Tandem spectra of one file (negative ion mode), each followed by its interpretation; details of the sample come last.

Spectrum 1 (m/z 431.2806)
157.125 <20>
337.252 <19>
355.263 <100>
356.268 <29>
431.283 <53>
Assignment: C26H39O5-; most likely C26H40O5 as [M-H]-. No structure assigned. Observed at 575 s.
Peaks: 431.283 precursor; 355.263 C24H35O2- (C2H4O3 lost)
Structure candidates for C26H40O5 [M-H]-, most likely first: 28% CCCCC1C(=CCCC(=O)O)C2(OC)CCC(O)C(C#CC(O)C3CCCCC3)C12; 72% not listed

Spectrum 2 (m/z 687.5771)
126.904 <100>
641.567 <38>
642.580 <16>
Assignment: Tentative composition C40H79O8-. This scan alone may not settle the call. Much of the strong signal is not assigned to this ion. Observed at 574 s.

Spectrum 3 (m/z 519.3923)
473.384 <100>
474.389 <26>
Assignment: Tentative composition C28H55O8-. Observed at 581 s.
Peaks: 473.384 C27H53O6- (CH2O2 lost)

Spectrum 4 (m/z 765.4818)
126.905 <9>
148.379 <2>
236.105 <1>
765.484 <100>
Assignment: Ion formula C39H73O12S-; adduct and structure open. This scan alone may not settle the call. Observed at 577 s.

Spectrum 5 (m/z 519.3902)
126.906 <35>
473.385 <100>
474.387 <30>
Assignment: Ion formula C28H55O8-; adduct and structure open. This scan alone may not settle the call. Observed at 570 s.
Peaks: 473.385 C27H53O6- (CH2O2 lost)

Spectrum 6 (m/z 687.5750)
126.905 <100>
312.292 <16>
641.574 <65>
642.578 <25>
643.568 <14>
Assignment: Reads as inorganic or metal-containing ion. This scan alone may not settle the call. Observed at 584 s.

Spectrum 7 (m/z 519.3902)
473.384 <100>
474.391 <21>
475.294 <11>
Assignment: Ion formula C28H55O8-; adduct and structure open. Observed at 574 s.
Peaks: 473.384 C27H53O6- (CH2O2 lost)

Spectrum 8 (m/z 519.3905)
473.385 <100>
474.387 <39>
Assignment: Tentative composition C28H55O8-. Observed at 579 s.
Peaks: 473.385 C27H53O6- (CH2O2 lost)

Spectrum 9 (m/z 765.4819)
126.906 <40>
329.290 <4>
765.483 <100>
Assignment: Ion formula C39H73O12S-; adduct and structure open. This scan alone may not settle the call. Observed at 579 s.

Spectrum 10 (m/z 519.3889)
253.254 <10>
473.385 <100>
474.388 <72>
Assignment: Ion formula C28H55O8-; adduct and structure open. This scan alone may not settle the call. Observed at 577 s.
Peaks: 473.385 C27H53O6- (CH2O2 lost); 253.254 C17H33O-

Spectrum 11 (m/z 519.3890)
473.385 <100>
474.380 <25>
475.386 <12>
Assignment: Tentative composition C28H55O8-. Observed at 583 s.
Peaks: 473.385 C27H53O6- (CH2O2 lost)

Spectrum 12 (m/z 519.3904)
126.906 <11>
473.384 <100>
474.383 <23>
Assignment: Tentative composition C28H55O8-. Observed at 585 s.
Peaks: 473.384 C27H53O6- (CH2O2 lost)

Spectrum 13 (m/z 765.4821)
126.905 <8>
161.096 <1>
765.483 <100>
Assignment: Ion formula C39H73O12S-; adduct and structure open. This scan alone may not settle the call. Observed at 575 s.

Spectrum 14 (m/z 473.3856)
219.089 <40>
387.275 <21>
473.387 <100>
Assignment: Tentative composition C27H53O6-. This ion alone may not settle the call. Observed at 567 s.

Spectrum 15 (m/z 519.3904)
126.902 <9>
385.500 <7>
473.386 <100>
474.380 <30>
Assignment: Tentative composition C28H55O8-. Observed at 588 s.
Peaks: 473.386 C27H53O6- (CH2O2 lost)

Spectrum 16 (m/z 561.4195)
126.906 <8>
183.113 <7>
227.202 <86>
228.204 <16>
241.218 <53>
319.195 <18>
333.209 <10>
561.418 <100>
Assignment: Tentative composition C31H61O6S-. Observed at 582 s.
Peaks: 561.418 precursor; 319.195 C16H31O4S-; 241.218 C15H29O2-; 227.202 C14H27O2-

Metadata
Source: Asparagopsis taxiformis
MS platform: Bruker timsTOF
This injection: sampling year: 2022; material: gametophyte thalli; extract: crude extract; time: Summer; fractiontype: Crude
Project: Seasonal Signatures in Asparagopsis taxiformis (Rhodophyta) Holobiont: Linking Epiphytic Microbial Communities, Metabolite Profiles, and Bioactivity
